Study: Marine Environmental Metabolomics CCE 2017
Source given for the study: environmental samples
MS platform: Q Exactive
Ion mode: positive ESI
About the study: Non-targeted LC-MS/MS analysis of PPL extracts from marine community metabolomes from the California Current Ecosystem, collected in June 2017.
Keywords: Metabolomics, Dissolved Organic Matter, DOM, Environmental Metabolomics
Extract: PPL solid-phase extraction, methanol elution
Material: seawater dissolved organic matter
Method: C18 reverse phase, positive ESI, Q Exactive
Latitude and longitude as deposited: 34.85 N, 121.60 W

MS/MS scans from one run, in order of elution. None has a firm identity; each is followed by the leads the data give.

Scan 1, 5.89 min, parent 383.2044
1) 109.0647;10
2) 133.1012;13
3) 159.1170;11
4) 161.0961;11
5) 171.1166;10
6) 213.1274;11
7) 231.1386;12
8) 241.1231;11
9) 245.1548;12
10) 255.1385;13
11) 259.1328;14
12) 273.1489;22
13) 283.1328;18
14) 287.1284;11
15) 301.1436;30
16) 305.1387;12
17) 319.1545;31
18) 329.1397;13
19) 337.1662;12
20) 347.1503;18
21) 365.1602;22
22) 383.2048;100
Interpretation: Low-mass fragments fit 171.1166 C13H15+, 159.1170 C12H15+, 109.0647 C7H9O+. No formula scored well. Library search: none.

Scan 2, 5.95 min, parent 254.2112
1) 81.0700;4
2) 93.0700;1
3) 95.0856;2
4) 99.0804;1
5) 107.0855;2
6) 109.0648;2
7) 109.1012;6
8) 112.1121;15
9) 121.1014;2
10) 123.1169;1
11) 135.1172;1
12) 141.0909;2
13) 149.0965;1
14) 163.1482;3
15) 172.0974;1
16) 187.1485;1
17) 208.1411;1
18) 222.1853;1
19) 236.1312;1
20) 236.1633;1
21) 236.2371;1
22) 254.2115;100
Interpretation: Low-mass fragments fit 163.1482 C12H19+, 141.0909 C8H13O2+, 123.1169 C9H15+, 121.1014 C9H13+, 112.1121 C7H14N+, 109.1012 C8H13+, 109.0648 C7H9O+, 107.0855 C8H11+, 99.0804 C6H11O+, 95.0856 C7H11+, 93.0700 C7H9+, 81.0700 C6H9+. No formula scored well. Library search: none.

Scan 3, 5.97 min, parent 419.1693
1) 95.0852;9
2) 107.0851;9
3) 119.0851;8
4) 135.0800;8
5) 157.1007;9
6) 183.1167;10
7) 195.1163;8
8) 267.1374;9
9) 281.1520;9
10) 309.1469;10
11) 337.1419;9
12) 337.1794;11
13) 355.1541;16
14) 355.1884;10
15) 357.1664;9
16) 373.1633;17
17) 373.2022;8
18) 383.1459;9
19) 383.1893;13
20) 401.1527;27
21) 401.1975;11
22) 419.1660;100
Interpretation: Low-mass fragments fit 135.0800 C9H11O+, 119.0851 C9H11+, 107.0851 C8H11+, 95.0852 C7H11+. No formula scored well. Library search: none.

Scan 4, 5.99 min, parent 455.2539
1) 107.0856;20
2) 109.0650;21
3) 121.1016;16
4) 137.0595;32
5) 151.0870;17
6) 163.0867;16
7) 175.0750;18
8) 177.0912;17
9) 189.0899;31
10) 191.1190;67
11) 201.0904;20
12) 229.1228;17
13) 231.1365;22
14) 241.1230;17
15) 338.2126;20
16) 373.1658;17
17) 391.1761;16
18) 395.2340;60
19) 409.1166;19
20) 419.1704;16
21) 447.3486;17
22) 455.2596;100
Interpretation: Low-mass fragments fit 151.0870 C8H11N2O+, 121.1016 C9H13+, 109.0650 C7H9O+, 107.0856 C8H11+. No formula scored well. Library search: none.

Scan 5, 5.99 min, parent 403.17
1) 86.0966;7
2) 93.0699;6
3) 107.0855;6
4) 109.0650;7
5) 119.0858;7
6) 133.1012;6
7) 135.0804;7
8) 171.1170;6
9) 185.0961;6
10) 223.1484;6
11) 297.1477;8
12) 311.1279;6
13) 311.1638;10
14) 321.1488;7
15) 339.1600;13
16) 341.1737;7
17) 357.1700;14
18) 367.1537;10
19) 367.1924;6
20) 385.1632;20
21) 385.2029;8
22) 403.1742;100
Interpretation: Reads as calcium adduct ion (CaC17H33NO5S+).

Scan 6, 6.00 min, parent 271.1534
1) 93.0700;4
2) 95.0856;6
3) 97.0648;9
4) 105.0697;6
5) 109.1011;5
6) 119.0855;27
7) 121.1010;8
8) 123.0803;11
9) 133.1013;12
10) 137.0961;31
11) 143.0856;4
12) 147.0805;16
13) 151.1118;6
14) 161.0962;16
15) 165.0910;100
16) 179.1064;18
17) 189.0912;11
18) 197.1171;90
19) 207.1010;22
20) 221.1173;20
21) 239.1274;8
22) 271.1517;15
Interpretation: Low-mass fragments fit 151.1118 C10H15O+, 137.0961 C9H13O+, 123.0803 C8H11O+, 121.1010 C9H13+, 119.0855 C9H11+, 109.1011 C8H13+, 105.0697 C8H9+, 97.0648 C6H9O+, 95.0856 C7H11+. No formula scored well. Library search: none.

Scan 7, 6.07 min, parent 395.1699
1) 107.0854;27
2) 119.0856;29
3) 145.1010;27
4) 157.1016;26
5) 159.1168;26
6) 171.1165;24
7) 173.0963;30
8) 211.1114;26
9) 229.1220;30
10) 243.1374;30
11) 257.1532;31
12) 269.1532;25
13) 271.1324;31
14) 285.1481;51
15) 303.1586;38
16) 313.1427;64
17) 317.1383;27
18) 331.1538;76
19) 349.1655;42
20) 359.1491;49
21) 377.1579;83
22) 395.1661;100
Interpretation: Low-mass fragments fit 171.1165 C13H15+, 159.1168 C12H15+, 119.0856 C9H11+, 107.0854 C8H11+. No formula scored well. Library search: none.

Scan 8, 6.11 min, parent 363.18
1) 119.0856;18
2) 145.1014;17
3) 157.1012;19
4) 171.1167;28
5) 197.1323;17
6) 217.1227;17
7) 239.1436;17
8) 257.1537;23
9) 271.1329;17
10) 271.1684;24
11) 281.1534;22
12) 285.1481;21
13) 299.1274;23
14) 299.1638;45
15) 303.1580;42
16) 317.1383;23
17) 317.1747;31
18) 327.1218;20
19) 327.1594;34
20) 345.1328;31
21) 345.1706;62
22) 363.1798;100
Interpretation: Low-mass fragments fit 171.1167 C13H15+, 119.0856 C9H11+. No formula scored well. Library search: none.

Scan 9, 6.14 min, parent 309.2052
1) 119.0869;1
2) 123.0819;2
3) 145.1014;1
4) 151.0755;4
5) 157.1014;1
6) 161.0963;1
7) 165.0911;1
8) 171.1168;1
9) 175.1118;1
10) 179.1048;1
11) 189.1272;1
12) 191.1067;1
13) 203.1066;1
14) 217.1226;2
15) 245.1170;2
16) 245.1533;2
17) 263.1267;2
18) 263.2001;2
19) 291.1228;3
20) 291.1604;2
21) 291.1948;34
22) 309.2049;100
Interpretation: Low-mass fragments fit 151.0755 C9H11O2+. No formula scored well. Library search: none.

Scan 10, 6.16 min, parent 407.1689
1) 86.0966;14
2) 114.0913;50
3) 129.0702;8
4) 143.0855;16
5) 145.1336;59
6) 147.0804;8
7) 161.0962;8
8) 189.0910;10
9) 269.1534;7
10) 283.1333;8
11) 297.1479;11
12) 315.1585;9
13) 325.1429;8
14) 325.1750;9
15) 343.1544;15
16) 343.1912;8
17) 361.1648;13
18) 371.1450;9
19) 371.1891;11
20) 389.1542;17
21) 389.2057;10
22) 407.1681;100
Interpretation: Reads as metal adduct ion.

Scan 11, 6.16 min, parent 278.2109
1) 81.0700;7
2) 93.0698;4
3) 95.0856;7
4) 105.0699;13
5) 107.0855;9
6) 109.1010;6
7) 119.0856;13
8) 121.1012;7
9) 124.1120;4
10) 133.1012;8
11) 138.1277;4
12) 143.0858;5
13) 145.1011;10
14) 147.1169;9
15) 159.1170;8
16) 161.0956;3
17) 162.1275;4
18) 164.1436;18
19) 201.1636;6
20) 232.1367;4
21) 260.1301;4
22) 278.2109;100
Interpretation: Low-mass fragments fit 164.1436 C11H18N+, 162.1275 C11H16N+, 159.1170 C12H15+, 147.1169 C11H15+, 138.1277 C9H16N+, 124.1120 C8H14N+, 121.1012 C9H13+, 119.0856 C9H11+, 109.1010 C8H13+, 107.0855 C8H11+, 105.0699 C8H9+, 95.0856 C7H11+, 93.0698 C7H9+, 81.0700 C6H9+. No formula scored well. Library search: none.

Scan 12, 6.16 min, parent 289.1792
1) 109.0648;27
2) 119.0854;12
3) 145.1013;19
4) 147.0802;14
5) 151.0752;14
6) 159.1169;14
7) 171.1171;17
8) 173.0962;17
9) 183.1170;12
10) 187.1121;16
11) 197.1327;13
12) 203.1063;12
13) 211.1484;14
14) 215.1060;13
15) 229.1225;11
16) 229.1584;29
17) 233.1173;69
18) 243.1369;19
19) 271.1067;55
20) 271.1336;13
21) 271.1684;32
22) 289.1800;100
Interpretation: Low-mass fragments fit 171.1171 C13H15+, 159.1169 C12H15+, 119.0854 C9H11+, 109.0648 C7H9O+. No formula scored well. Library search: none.

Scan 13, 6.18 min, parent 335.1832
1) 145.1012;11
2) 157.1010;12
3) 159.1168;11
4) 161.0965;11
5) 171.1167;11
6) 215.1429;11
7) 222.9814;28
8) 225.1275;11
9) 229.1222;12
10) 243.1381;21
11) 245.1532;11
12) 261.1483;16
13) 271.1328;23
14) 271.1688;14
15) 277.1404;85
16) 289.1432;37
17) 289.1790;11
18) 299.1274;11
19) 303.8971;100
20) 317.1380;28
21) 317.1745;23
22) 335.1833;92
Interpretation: Low-mass fragments fit 171.1167 C13H15+, 159.1168 C12H15+. No formula scored well. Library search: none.

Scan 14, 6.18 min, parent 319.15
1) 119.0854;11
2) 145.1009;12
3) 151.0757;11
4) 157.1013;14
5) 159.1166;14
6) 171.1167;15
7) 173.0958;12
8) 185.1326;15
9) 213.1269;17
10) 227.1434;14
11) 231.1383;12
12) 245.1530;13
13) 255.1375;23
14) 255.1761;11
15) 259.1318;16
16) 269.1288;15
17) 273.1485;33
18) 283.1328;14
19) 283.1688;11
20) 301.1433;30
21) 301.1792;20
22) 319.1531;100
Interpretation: Low-mass fragments fit 159.1166 C12H15+, 151.0757 C9H11O2+, 119.0854 C9H11+. No formula scored well. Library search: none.

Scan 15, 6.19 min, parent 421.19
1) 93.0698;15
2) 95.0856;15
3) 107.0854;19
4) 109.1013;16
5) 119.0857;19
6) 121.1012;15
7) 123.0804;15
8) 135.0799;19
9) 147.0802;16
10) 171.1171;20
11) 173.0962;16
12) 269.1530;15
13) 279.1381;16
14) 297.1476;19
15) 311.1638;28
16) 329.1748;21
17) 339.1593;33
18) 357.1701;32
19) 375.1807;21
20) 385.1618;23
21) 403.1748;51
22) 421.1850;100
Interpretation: Low-mass fragments fit 171.1171 C13H15+, 147.0802 C10H11O+, 123.0804 C8H11O+, 121.1012 C9H13+, 119.0857 C9H11+, 109.1013 C8H13+, 107.0854 C8H11+, 95.0856 C7H11+, 93.0698 C7H9+. No formula scored well. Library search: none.

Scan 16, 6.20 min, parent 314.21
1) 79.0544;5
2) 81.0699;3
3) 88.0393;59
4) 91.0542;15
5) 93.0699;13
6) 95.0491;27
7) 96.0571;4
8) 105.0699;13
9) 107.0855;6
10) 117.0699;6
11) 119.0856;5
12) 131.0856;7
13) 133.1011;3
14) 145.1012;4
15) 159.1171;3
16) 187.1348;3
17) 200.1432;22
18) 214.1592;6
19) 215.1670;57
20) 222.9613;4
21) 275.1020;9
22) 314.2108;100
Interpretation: Low-mass fragments fit 159.1171 C12H15+, 131.0856 C10H11+, 119.0856 C9H11+, 117.0699 C9H9+, 107.0855 C8H11+, 105.0699 C8H9+, 95.0491 C6H7O+, 93.0699 C7H9+, 91.0542 C7H7+, 88.0393 C3H6NO2+, 81.0699 C6H9+, 79.0544 C6H7+. Often a marker: 91.0542 (benzyl or tropylium); isomers are possible. No formula scored well. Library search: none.

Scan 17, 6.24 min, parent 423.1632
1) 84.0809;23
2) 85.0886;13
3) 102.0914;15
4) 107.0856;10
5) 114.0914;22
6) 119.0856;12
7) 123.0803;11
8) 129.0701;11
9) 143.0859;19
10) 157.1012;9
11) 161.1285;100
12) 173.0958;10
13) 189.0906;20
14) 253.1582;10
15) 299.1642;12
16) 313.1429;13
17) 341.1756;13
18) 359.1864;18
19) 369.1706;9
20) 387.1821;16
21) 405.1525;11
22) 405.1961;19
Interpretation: Low-mass fragments fit 173.0958 C12H13O+, 161.1285 C7H17N2O2+, 143.0859 C11H11+, 129.0701 C10H9+, 123.0803 C8H11O+, 119.0856 C9H11+, 114.0914 C6H12NO+, 107.0856 C8H11+, 102.0914 C5H12NO+, 84.0809 C5H10N+. Often a marker: 84.0809 (lysine or pipecolate immonium); isomers are possible. No formula scored well. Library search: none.

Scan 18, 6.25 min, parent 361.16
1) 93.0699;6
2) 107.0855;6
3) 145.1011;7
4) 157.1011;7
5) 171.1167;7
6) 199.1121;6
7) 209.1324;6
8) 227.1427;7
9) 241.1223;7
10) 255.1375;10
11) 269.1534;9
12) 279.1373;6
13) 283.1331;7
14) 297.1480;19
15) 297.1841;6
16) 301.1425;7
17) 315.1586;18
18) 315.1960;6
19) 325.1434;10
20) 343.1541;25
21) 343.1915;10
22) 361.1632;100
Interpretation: Low-mass fragments fit 171.1167 C13H15+, 107.0855 C8H11+, 93.0699 C7H9+. No formula scored well. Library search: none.

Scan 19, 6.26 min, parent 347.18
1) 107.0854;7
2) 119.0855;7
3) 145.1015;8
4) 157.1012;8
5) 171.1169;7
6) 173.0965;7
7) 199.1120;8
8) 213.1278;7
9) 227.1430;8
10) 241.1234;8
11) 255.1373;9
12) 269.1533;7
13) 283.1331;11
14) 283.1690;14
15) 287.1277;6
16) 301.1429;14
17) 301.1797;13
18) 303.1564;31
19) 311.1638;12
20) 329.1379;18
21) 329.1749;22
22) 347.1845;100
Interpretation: Reads as calcium adduct ion (CaC15H33NO3S+).

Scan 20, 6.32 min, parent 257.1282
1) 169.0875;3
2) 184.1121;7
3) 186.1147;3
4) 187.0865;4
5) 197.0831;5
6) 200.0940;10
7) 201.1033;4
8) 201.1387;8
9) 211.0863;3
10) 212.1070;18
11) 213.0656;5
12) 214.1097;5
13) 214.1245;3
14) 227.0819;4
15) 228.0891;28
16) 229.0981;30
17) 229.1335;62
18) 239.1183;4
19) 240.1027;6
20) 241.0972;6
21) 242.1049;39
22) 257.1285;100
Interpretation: No formula scored well. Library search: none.

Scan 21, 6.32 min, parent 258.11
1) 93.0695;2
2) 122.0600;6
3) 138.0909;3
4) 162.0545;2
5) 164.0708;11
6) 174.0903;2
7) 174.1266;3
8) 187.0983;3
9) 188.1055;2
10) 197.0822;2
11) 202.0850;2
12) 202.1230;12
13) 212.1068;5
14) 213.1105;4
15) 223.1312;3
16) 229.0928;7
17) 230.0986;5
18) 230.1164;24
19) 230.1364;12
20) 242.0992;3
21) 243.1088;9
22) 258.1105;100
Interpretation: Low-mass fragments fit 138.0909 C8H12NO+, 122.0600 C7H8NO+, 93.0695 C7H9+. No formula scored well. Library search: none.

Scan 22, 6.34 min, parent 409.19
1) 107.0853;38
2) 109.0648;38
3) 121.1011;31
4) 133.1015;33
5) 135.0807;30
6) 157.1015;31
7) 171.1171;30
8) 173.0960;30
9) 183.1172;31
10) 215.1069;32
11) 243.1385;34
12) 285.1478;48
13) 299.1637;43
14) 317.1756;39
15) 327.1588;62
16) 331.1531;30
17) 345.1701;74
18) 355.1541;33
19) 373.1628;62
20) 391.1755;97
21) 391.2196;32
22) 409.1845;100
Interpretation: Reads as calcium adduct ion (CaC17H36NO5Cl+).
